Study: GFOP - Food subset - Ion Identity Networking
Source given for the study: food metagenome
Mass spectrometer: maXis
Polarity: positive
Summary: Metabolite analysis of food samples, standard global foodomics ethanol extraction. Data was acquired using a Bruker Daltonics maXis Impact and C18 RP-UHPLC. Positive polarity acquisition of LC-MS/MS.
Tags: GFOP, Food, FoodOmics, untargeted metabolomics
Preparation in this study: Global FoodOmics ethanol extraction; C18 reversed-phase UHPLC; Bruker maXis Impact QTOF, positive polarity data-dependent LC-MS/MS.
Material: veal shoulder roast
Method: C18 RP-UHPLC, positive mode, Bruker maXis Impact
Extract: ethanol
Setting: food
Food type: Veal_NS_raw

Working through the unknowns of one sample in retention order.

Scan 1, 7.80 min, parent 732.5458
- large (>25%): 89.060 [C4H9O2+]	133.085 [C6H13O3+]	177.112 [C8H17O4+]	715.519 [C36H75O13+ loss of NH3]	732.548 [precursor]
- medium (5-25%): 85.102 [C6H13+]	117.091 [C6H13O2+]	131.072	169.194 [C12H25+]	213.222 [C14H29O+]	221.138 [C10H21O5+]	257.245	301.273 [C18H37O3+]	716.530
Assignment: [M+NH4]+ of C36H74O13; a weak lead is CCCCCCCCCCCCOCCOCCOCCOCCOCCOCCOCCOCCOCCOCCOCCOCCO or something close to it. Likely class: Organooxygen compounds.
Chance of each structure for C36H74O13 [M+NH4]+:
CCCCCCCCCCCCOCCOCCOCCOCCOCCOCCOCCOCCOCCOCCOCCOCCO (0.42)
none of these (0.58)

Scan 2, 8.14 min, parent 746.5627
- large (>25%): 89.060 [C4H9O2+]	133.086 [C6H13O3+]	177.113 [C8H17O4+]	729.541	746.561 [precursor]
- medium (5-25%): 117.092 [C6H13O2+]	131.071 [C6H11O3+]	183.210 [C13H27+]	184.073 [C9H12O4+•]	221.137 [C10H21O5+]	271.265 [C17H35O2+]	315.284	547.335 [C24H51O13+ loss of C13H29N]	730.544
Assignment: Tentative composition C37H80NO13+.
Chance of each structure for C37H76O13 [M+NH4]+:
CCCCCCCCCCCCCOCCOCCOCCOCCOCCOCCOCCOCCOCCOCCOCCOCCO (0.28)
CC(C)CCCCCCCCCCOCCOCCOCCOCCOCCOCCOCCOCCOCCOCCOCCOCCO (0.04)
CCCCCCC(CCCCC)COCCOCCOCCOCCOCCOCCOCCOCCOCCOCCOCCOCCO (0.03)
none of these (0.65)

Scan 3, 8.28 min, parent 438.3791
- large (>25%): 89.060	133.085
- medium (5-25%): 151.096 [C6H15O4+]	177.106	195.124 [C8H19O5+]	239.151	421.352 [C23H49O6+ loss of NH3]
Assignment: Likely formula C23H48O6 ([M+NH4]+, ion C23H52NO6+). Likely class: Organooxygen compounds.
Chance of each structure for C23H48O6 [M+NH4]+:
2-[2-[2-[2-(2-tridecoxyethoxy)ethoxy]ethoxy]ethoxy]ethanol, CCCCCCCCCCCCCOCCOCCOCCOCCOCCO (0.13)
CCCCCCCCCCCC(C)OCCOCCOCCOCCOCCO (in silico) (0.08)
CCCCCCCC(CCCCC)OCCOCCOCCOCCOCCO (0.03)
none of these (0.76)

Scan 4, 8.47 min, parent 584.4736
- large (>25%): 89.060 [C4H9O2+]	133.087 [C6H13O3+]	177.111 [C8H17O4+]	371.229 [C16H35O9+]
- medium (5-25%): 134.093	283.176 [C12H27O7+]	327.198	372.228	558.019	584.469 [precursor]
Assignment: [M+NH4]+ of C30H62O9; a weak lead is CCCCCCCCCCCCCCOCCOCCOCCOCCOCCOCCOCCOCCO or something close to it. Likely class: Organooxygen compounds.
Chance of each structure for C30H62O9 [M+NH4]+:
CCCCCCCCCCCCCCOCCOCCOCCOCCOCCOCCOCCOCCO (0.58)
none of these (0.42)

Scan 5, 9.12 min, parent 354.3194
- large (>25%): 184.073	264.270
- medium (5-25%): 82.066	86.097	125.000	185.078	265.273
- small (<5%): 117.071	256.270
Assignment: By mass alone: 86.097 C5H12N+, 82.066 C5H8N+.

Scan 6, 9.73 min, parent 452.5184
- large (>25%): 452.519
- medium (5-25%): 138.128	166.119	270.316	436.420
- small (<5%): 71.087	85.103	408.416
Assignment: Ion formula C31H66N+; adduct and structure open.

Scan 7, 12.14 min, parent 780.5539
- large (>25%): 146.983 [C2H5NaO4P+]	575.507	597.486	721.476 [C39H71NaO8P+ loss of C3H9N]	722.483 [C39H72NaO8P+•]	780.552 [precursor]
- medium (5-25%): 184.073	524.310 [C26H48NNaO6P+]	576.510	598.489	723.476
Assignment: Likely formula C42H80NO8P ([M+Na]+, ion C42H80NNaO8P+). Likely class: Glycerophospholipids.
